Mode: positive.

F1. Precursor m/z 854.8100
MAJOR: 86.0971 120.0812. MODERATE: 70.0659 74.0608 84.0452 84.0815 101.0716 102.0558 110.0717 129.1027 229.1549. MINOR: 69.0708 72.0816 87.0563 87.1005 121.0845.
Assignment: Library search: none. No confident formula. Small ions: 120.0812 C8H10N+, 102.0558 C4H8NO2+, 101.0716 C4H9N2O+, 86.0971 C5H12N+, 84.0815 C5H10N+, 84.0452 C4H6NO+, 74.0608 C3H8NO+, 72.0816 C4H10N+, 70.0659 C4H8N+, 69.0708 C5H9+. Commonly read as 120.0812 (phenylalanine immonium), 86.0971 (leucine or isoleucine immonium), 84.0452 (glutamate or glutamine fragment), though other structures fit. Eluted at 9.8 min.

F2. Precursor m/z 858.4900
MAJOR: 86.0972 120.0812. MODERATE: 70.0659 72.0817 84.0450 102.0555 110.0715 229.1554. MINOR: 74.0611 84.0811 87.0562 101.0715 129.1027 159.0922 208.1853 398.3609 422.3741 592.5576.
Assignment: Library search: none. No confident formula. Small ions: 159.0922 C10H11N2+, 120.0812 C8H10N+, 102.0555 C4H8NO2+, 101.0715 C4H9N2O+, 87.0562 C3H7N2O+, 86.0972 C5H12N+, 84.0450 C4H6NO+, 72.0817 C4H10N+, 70.0659 C4H8N+. Commonly read as 120.0812 (phenylalanine immonium), 86.0972 (leucine or isoleucine immonium), 84.0450 (glutamate or glutamine fragment), though other structures fit. Eluted at 9.8 min.

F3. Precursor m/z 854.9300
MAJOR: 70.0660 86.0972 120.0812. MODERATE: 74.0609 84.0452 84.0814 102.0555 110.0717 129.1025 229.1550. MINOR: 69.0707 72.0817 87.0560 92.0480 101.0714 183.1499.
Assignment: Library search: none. No confident formula. Small ions: 120.0812 C8H10N+, 102.0555 C4H8NO2+, 101.0714 C4H9N2O+, 87.0560 C3H7N2O+, 86.0972 C5H12N+, 84.0814 C5H10N+, 84.0452 C4H6NO+, 74.0609 C3H8NO+, 72.0817 C4H10N+, 70.0660 C4H8N+, 69.0707 C5H9+. Commonly read as 120.0812 (phenylalanine immonium), 86.0972 (leucine or isoleucine immonium), 84.0452 (glutamate or glutamine fragment), though other structures fit. Eluted at 9.8 min.

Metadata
Organism: Nostoc punctiforme
MS platform: Q Exactive
Study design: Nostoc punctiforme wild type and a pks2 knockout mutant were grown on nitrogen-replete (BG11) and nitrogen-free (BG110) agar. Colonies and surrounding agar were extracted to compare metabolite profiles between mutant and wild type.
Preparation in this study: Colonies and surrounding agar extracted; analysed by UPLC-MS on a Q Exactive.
This injection: extract: colony and surrounding agar; strain: ATCC 29133 (PCC 73102); genotype: pks2 knockout
Data set: Nostoc punctiforme ATCC 29133
Repository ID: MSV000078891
